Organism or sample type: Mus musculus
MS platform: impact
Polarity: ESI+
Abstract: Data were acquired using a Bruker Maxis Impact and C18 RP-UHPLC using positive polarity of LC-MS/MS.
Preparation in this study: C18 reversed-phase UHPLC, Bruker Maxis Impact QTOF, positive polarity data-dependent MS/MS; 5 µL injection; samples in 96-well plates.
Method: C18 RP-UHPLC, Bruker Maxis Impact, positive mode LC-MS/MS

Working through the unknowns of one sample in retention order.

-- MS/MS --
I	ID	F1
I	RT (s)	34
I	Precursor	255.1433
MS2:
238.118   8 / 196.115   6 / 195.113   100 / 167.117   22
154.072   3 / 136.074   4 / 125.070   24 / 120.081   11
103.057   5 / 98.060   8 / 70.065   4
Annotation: Fragments with one fitting formula: 167.117 C9H15N2O+, 120.081 C8H10N+, 98.060 C5H8NO+.

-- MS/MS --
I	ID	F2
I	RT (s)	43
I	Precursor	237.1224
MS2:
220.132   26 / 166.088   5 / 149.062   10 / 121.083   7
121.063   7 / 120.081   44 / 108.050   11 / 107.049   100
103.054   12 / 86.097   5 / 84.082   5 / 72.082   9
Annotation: Ion C12H17N2O3+, likely [M+H]+ of C12H16N2O3; structure open. This scan alone may not settle the call. (p = 0.86).
Peak formulas, by exact mass: 86.097 C5H12N+ loss of C7H5NO3 | 103.054 C8H7+ loss of C4H10N2O3 | 107.049 C7H7O+ loss of C5H10N2O2 | 120.081 C8H10N+ loss of C4H7NO3

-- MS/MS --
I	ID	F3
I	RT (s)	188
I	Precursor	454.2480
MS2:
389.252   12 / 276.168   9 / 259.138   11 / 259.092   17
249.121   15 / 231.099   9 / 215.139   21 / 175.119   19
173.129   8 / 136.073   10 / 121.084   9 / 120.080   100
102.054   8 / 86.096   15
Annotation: Fragments with one fitting formula: 120.080 C8H10N+, 102.054 C4H8NO2+, 86.096 C5H12N+.

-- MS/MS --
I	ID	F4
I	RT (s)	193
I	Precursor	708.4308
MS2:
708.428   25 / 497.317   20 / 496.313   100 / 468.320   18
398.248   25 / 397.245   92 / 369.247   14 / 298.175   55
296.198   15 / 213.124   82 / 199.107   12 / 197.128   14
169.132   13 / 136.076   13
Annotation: Likely CC(C)C(NC(=O)C(NC(=O)C1CCCN1C(=O)C(N)C(C)O)C(C)C)C(=O)NC(C(=O)N1CCCC1C(=O)N1CCCC1C(=O)O)C(C)C or a close isomer (C34H57N7O9, [M+H]+). (p = 0.78).
Possible structures for C34H57N7O9 [M+H]+ (probability): CC(C)C(NC(=O)C(NC(=O)C1CCCN1C(=O)C(N)C(C)O)C(C)C)C(=O)NC(C(=O)N1CCCC1C(=O)N1CCCC1C(=O)O)C(C)C: 0.78 | other: 0.22
Peak formulas, by exact mass: 136.076 C8H10NO+ | 169.132 C9H17N2O+ | 197.128 C10H17N2O2+ | 199.107 C9H15N2O3+ | 468.320 C28H42N3O3+ | 708.428 precursor

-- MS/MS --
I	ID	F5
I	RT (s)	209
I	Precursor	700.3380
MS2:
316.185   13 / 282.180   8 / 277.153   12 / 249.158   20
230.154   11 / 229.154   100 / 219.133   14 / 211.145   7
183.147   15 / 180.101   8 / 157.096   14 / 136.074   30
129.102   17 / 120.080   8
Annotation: Fragments with one fitting formula: 129.102 C6H13N2O+, 120.080 C8H10N+.

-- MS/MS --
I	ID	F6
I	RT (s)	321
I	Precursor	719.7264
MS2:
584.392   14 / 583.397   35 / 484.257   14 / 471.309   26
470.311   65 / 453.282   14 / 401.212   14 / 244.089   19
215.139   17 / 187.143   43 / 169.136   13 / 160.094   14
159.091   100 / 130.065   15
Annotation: Fragments with one fitting formula: 159.091 C10H11N2+, 130.065 C9H8N+.
